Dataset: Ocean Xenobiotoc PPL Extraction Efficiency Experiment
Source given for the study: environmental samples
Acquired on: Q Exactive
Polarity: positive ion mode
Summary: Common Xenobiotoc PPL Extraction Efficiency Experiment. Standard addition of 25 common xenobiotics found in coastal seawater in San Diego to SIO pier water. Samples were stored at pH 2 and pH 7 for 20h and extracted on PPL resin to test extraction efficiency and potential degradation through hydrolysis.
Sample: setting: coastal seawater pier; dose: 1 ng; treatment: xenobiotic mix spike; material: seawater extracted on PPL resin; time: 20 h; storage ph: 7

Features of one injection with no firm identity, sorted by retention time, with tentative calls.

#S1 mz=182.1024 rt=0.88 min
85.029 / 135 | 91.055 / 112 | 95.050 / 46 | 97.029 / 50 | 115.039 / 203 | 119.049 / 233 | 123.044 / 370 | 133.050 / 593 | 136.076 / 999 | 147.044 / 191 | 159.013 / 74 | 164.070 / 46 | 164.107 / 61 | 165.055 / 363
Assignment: C6H16NO5+; most likely C6H12O5 as [M+NH4]+. No structure assigned. Much of the strong signal is not assigned to this ion.

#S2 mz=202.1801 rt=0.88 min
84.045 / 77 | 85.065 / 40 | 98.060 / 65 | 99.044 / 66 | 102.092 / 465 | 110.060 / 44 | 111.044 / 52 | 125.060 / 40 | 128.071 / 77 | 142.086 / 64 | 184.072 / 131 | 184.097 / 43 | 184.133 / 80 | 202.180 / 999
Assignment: Best ion formula, uncertain: C11H24NO2+. Confidence 0.86.
Fragment ions: m/z 84.045 C4H6NO+ loss of C7H18O; m/z 85.065 C5H9O+ loss of C6H15NO; m/z 98.060 C5H8NO+ loss of C6H16O; m/z 99.044 C5H7O2+ loss of C6H17N; m/z 102.092 C5H12NO+ loss of C6H12O; m/z 202.180 precursor

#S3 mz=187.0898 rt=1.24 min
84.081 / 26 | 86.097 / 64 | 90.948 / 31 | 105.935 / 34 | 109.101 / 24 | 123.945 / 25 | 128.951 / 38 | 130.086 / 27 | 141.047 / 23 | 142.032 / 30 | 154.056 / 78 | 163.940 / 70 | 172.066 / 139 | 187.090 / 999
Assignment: Losses from the precursor: C2H7N to 142.032, C2H6O to 141.047. Fragments with one fitting formula: 109.101 C8H13+, 86.097 C5H12N+.

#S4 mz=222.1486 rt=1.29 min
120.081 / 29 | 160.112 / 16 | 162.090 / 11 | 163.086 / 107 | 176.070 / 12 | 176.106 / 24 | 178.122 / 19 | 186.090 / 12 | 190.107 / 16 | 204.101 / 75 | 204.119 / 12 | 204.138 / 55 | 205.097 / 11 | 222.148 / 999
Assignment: Best ion formula, uncertain: C13H20NO2+.

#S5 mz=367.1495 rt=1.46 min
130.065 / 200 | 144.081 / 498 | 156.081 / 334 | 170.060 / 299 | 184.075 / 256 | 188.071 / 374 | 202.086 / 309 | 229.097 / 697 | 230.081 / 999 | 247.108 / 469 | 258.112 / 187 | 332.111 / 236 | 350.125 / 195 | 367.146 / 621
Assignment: Candidate ion formulas, none certain: C17H23N2O7+ 0.93. If right, neutral C17H22N2O7, [M+H]+. Assuming C17H23N2O7+: fragments: 258.112 C15H16NO3+, 247.108 C13H15N2O3+, 230.081 C13H12NO3+, 229.097 C13H13N2O2+, 202.086 C12H12NO2+, 188.071 C11H10NO2+, 184.075 C12H10NO+, 170.060 C11H8NO+, 156.081 C11H10N+, 144.081 C10H10N+, 130.065 C9H8N+.

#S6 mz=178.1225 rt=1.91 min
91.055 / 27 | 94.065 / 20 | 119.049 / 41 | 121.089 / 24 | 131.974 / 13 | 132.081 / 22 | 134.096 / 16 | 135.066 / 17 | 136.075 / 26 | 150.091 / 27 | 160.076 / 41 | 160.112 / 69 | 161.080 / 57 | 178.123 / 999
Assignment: C11H16NO+; most likely C11H15NO as [M+H]+. No structure assigned. Confidence 0.80.
Ranked candidates for C11H15NO [M+H]+: 4-(5-ethyl-2-pyridinyl)butan-2-one, CCc1ccc(CCC(C)=O)nc1: 17%; not listed: 83%
Fragment ions: m/z 91.055 C7H7+ loss of C4H9NO; m/z 94.065 C6H8N+ loss of C5H8O; m/z 119.049 C8H7O+ loss of C3H9N; m/z 132.081 C9H10N+ loss of C2H6O; m/z 134.096 C9H12N+ loss of C2H4O; m/z 136.075 C8H10NO+ loss of C3H6; m/z 150.091 C9H12NO+ loss of C2H4; m/z 160.112 C11H14N+ loss of H2O; m/z 178.123 precursor

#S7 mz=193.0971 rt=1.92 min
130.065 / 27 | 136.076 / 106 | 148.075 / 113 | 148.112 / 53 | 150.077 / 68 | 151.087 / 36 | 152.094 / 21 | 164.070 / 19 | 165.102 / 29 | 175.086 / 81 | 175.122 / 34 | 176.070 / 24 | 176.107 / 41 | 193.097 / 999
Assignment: Best ion formula, uncertain: C10H13N2O2+. Confidence 0.82.
Fragment ions: m/z 130.065 C9H8N+ loss of CH5NO2; m/z 136.076 C8H10NO+ loss of C2H3NO; m/z 148.075 C9H10NO+ loss of CH3NO; m/z 151.087 C8H11N2O+ loss of C2H2O; m/z 152.094 C8H12N2O+•; m/z 164.070 C9H10NO2+ loss of CH3N; m/z 165.102 C9H13N2O+ loss of CO; m/z 175.086 C10H11N2O+ loss of H2O; m/z 176.070 C10H10NO2+ loss of NH3; m/z 193.097 precursor

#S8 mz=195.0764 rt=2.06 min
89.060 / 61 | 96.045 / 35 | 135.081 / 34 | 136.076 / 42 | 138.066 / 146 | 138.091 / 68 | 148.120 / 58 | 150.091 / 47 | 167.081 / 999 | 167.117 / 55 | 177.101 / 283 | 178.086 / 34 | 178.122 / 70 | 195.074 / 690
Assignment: Losses from the precursor: CO to 167.081. Fragments with one fitting formula: 167.081 C8H11N2O2+, 138.066 C6H8N3O+. Candidate ion formulas, none certain: C9H11N2O3+ 0.41.

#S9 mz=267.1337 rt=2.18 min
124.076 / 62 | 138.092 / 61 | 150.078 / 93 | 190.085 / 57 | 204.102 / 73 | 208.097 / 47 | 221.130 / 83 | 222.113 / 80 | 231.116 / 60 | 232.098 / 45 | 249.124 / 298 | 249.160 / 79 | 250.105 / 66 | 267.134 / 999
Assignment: C13H19N2O4+; most likely C13H18N2O4 as [M+H]+. No structure assigned. Confidence 0.72.
Fragment ions: m/z 124.076 C7H10NO+ loss of C6H9NO3; m/z 138.092 C8H12NO+ loss of C5H7NO3; m/z 204.102 C12H14NO2+ loss of CH5NO2; m/z 208.097 C11H14NO3+ loss of C2H5NO; m/z 221.130 C12H17N2O2+ loss of CH2O2; m/z 222.113 C12H16NO3+ loss of CH3NO; m/z 232.098 C13H14NO3+ loss of H2O + NH3; m/z 249.124 C13H17N2O3+ loss of H2O; m/z 267.134 precursor

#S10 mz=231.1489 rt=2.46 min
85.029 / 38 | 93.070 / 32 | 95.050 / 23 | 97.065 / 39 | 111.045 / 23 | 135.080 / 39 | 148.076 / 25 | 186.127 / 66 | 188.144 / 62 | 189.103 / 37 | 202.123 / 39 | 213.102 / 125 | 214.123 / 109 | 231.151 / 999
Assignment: Best ion formula, uncertain: C14H19N2O+. Confidence 0.59.
Fragment ions: m/z 93.070 C7H9+ loss of C7H10N2O; m/z 95.050 C6H7O+ loss of C8H12N2; m/z 97.065 C6H9O+ loss of C8H10N2; m/z 135.080 C9H11O+ loss of C5H8N2; m/z 148.076 C9H10NO+ loss of C5H9N; m/z 186.127 C13H16N+ loss of CH3NO; m/z 188.144 C13H18N+ loss of HNCO; m/z 189.103 C11H13N2O+ loss of C3H6; m/z 202.123 C13H16NO+ loss of CH3N; m/z 214.123 C14H16NO+ loss of NH3; m/z 231.151 precursor

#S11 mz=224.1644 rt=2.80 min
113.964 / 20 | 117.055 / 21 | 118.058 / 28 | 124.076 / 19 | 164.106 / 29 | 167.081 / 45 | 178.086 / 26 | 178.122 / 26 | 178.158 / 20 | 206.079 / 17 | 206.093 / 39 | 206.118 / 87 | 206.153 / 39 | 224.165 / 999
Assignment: Best ion formula, uncertain: C13H22NO2+.

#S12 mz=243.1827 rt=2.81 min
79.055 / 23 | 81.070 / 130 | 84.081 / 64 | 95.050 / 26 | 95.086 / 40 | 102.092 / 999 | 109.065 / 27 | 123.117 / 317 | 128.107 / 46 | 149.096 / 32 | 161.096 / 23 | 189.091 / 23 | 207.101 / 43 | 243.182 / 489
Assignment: Fragments with one fitting formula: 123.117 C9H15+, 102.092 C5H12NO+, 84.081 C5H10N+, 81.070 C6H9+.

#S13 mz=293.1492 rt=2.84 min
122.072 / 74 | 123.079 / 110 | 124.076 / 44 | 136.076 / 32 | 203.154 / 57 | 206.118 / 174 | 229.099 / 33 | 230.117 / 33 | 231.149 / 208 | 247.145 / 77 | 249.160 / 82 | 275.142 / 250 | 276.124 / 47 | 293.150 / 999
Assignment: Ion formula C15H21N2O4+; adduct and structure open. This scan alone may not settle the call. Confidence 0.98.
Fragment ions: m/z 124.076 C7H10NO+ loss of C8H11NO3; m/z 136.076 C8H10NO+ loss of C7H11NO3; m/z 203.154 C13H19N2+ loss of C2H2O4; m/z 206.118 C12H16NO2+ loss of C3H5NO2; m/z 230.117 C14H16NO2+ loss of CH5NO2; m/z 231.149 C14H19N2O+ loss of CH2O3; m/z 247.145 C14H19N2O2+ loss of CH2O2; m/z 249.160 C14H21N2O2+ loss of CO2; m/z 276.124 C15H18NO4+ loss of NH3; m/z 293.150 precursor

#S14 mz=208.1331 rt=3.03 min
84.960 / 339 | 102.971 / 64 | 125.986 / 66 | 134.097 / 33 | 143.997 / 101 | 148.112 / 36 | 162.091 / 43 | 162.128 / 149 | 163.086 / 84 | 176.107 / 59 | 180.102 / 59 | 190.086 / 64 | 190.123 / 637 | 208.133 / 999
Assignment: Best ion formula, uncertain: C12H18NO2+. Confidence 0.82.
Fragment ions: m/z 134.097 C9H12N+ loss of C3H6O2; m/z 148.112 C10H14N+ loss of C2H4O2; m/z 162.091 C10H12NO+ loss of C2H6O; m/z 162.128 C11H16N+ loss of CH2O2; m/z 176.107 C11H14NO+ loss of CH4O; m/z 180.102 C10H14NO2+ loss of C2H4; m/z 190.123 C12H16NO+ loss of H2O; m/z 208.133 precursor

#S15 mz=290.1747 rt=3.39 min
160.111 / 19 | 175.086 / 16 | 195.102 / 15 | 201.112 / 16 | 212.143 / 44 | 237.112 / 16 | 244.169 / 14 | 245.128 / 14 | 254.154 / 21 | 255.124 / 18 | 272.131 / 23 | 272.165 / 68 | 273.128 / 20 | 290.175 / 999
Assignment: Best ion formula, uncertain: C17H24NO3+. Confidence 0.88.
Fragment ions: m/z 195.102 C11H15O3+ loss of C6H9N; m/z 212.143 C15H18N+ loss of C2H6O3; m/z 254.154 C17H20NO+ loss of 2 H2O; m/z 272.165 C17H22NO2+ loss of H2O; m/z 290.175 precursor

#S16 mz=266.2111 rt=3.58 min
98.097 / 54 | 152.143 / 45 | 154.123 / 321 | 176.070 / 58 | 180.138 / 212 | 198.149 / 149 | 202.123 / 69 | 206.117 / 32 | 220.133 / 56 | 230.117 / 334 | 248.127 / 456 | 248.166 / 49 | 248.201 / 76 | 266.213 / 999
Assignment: Ion formula C16H28NO2+; adduct and structure open.

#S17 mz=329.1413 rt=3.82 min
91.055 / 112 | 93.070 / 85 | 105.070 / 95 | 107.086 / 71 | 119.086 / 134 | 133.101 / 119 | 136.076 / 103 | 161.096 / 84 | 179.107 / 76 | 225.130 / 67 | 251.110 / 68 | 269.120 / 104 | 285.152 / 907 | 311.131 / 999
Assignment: Losses from the precursor: H2O to 311.131, CO2 to 285.152. Fragments with one fitting formula: 136.076 C8H10NO+, 119.086 C9H11+, 107.086 C8H11+, 105.070 C8H9+, 93.070 C7H9+, 91.055 C7H7+. Candidate ion formulas, none certain: C16H25O5S+ 0.48.

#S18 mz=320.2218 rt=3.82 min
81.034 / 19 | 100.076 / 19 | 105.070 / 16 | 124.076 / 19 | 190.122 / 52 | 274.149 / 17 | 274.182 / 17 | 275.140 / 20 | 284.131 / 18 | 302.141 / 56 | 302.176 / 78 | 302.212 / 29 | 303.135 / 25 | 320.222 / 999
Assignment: Ion formula C19H30NO3+; adduct and structure open. Confidence 0.93.
Fragment ions: m/z 81.034 C5H5O+; m/z 100.076 C5H10NO+; m/z 105.070 C8H9+; m/z 124.076 C7H10NO+ loss of C12H20O2; m/z 190.122 C12H16NO+ loss of C7H14O2; m/z 302.212 C19H28NO2+ loss of H2O; m/z 320.222 precursor

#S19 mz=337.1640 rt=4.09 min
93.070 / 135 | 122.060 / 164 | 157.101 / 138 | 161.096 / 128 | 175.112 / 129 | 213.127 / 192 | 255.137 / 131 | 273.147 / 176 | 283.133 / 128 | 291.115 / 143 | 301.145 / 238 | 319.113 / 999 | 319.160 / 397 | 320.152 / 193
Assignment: Losses from the precursor: 3 H2O to 283.133, C6H10O5 to 175.112, C6H12O6 to 157.101. Fragments with one fitting formula: 157.101 C12H13+, 122.060 C7H8NO+, 93.070 C7H9+.

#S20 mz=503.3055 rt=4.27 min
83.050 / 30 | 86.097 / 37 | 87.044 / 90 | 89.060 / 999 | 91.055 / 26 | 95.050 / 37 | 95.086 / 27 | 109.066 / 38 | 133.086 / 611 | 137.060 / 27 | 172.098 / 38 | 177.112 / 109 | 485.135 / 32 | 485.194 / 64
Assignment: [M+H]+ of C22H46O12, probably undecaethylene glycol, OCCOCCOCCOCCOCCOCCOCCOCCOCCOCCOCCO. Class: Organooxygen compounds. Confidence 0.82.
Ranked candidates for C22H46O12 [M+H]+: undecaethylene glycol, OCCOCCOCCOCCOCCOCCOCCOCCOCCOCCOCCO: 82%; not listed: 18%
Fragment ions: m/z 87.044 C4H7O2+; m/z 89.060 C4H9O2+; m/z 177.112 C8H17O4+

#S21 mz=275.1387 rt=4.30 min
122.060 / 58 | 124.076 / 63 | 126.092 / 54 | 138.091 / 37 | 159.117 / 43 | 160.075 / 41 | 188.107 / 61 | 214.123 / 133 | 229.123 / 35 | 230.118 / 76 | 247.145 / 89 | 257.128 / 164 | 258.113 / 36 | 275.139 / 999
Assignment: Best ion formula, uncertain: C15H19N2O3+. Confidence 0.52.
Fragment ions: m/z 122.060 C7H8NO+ loss of C8H11NO2; m/z 124.076 C7H10NO+ loss of C8H9NO2; m/z 126.092 C7H12NO+ loss of C8H7NO2; m/z 138.091 C8H12NO+ loss of C7H7NO2; m/z 159.117 C12H15+ loss of C3H4N2O3; m/z 160.075 C10H10NO+ loss of C5H9NO2; m/z 188.107 C12H14NO+ loss of C3H5NO2; m/z 214.123 C14H16NO+ loss of CH3NO2; m/z 230.118 C14H16NO2+ loss of CH3NO; m/z 247.145 C14H19N2O2+ loss of CO; m/z 257.128 C15H17N2O2+ loss of H2O; m/z 258.113 C15H16NO3+ loss of NH3; m/z 275.139 precursor

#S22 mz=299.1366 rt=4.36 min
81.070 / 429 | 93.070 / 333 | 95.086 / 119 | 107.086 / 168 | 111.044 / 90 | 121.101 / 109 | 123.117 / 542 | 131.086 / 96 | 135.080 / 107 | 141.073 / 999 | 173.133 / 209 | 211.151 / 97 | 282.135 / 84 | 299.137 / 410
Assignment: C15H20N2NaO3+; most likely C15H20N2O3 as [M+Na]+. No structure assigned. Another ion of the same compound would help confirm this. Confidence 0.77.
Fragment ions: m/z 81.070 C6H9+; m/z 93.070 C7H9+; m/z 95.086 C7H11+; m/z 107.086 C8H11+ loss of C7H9N2NaO3; m/z 111.044 C6H7O2+ loss of C9H13N2NaO; m/z 123.117 C9H15+ loss of C6H5N2NaO3; m/z 131.086 C10H11+ loss of C5H9N2NaO3; m/z 135.080 C9H11O+ loss of C6H9N2NaO2; m/z 173.133 C13H17+ loss of C2H3N2NaO3; m/z 299.137 precursor

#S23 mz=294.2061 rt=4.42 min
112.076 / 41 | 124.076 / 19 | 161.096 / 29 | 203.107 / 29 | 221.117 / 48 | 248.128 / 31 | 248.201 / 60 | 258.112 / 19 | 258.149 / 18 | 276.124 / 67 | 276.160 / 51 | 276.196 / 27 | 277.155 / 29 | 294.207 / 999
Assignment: Ion formula C17H28NO3+; adduct and structure open. Confidence 1.00.
Fragment ions: m/z 112.076 C6H10NO+ loss of C11H18O2; m/z 124.076 C7H10NO+ loss of C10H18O2; m/z 161.096 C11H13O+ loss of C6H15NO2; m/z 221.117 C13H17O3+ loss of C4H11N; m/z 248.201 C16H26NO+ loss of CH2O2; m/z 276.196 C17H26NO2+ loss of H2O; m/z 294.207 precursor

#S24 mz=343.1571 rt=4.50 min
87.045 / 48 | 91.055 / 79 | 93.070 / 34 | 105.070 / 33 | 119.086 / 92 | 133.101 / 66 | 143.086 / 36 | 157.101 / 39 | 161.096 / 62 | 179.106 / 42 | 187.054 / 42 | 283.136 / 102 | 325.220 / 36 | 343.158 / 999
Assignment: Losses from the precursor: C2H4O2 to 283.136. Fragments with one fitting formula: 161.096 C11H13O+, 157.101 C12H13+, 143.086 C11H11+, 119.086 C9H11+, 105.070 C8H9+, 93.070 C7H9+, 91.055 C7H7+, 87.045 C4H7O2+. Candidate ion formulas, none certain: C17H27O5S+ 0.35.

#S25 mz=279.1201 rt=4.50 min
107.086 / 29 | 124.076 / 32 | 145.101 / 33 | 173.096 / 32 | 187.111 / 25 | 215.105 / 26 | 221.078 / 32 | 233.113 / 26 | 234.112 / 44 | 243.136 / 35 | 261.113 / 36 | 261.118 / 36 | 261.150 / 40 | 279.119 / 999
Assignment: Ion formula C13H20NaO5+; adduct and structure open. Another ion of the same compound would help confirm this. Confidence 0.98.
Fragment ions: m/z 107.086 C8H11+ loss of C5H9NaO5; m/z 173.096 C12H13O+ loss of CH7NaO4; m/z 187.111 C13H15O+ loss of H5NaO4; m/z 215.105 C12H16NaO2+ loss of CH2O2 + H2O; m/z 221.078 C10H14NaO4+ loss of C3H6O; m/z 279.119 precursor

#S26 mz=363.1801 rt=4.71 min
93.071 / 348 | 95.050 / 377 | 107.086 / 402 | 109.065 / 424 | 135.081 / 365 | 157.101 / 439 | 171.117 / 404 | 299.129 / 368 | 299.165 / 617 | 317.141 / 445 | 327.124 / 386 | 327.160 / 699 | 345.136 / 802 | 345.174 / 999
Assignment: C20H27O6+; most likely C20H26O6 as [M+H]+. No structure assigned. Confidence 0.84.
Fragment ions: m/z 93.071 C7H9+; m/z 95.050 C6H7O+; m/z 107.086 C8H11+; m/z 109.065 C7H9O+; m/z 135.081 C9H11O+; m/z 157.101 C12H13+; m/z 171.117 C13H15+ loss of C7H12O6; m/z 299.129 C18H19O4+ loss of C2H8O2; m/z 299.165 C19H23O3+ loss of CH2O2 + H2O; m/z 327.160 C20H23O4+ loss of 2 H2O

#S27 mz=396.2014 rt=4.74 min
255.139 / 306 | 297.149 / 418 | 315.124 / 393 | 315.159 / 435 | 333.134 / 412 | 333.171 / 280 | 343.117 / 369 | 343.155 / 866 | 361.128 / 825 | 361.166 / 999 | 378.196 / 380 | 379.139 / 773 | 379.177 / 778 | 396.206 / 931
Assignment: Losses from the precursor: NH3 to 379.177, H2O + NH3 to 361.166.

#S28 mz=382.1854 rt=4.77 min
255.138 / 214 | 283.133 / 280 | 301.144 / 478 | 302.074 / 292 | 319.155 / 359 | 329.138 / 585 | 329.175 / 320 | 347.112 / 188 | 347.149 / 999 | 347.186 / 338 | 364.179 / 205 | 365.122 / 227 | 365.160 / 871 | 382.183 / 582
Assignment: Losses from the precursor: NH3 to 365.160, H2O + NH3 to 347.149. Candidate ion formulas, none certain: C19H28NO7+ 0.66. If right, neutral C19H24O7, [M+NH4]+. Assuming C19H28NO7+: peaks explained: 365.160 C19H25O7+, 347.149 C19H23O6+, 329.138 C19H21O5+, 319.155 C18H23O5+, 301.144 C18H21O4+, 283.133 C18H19O3+, 255.138 C17H19O2+.

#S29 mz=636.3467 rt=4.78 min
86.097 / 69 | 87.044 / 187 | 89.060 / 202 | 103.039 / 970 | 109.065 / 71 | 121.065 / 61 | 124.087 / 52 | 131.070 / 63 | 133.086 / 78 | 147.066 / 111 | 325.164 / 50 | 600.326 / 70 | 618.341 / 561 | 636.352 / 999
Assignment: Fragments with one fitting formula: 147.066 C6H11O4+, 131.070 C6H11O3+, 124.087 C6H10N3+, 121.065 C8H9O+, 109.065 C7H9O+, 103.039 C4H7O3+, 89.060 C4H9O2+, 87.044 C4H7O2+, 86.097 C5H12N+.
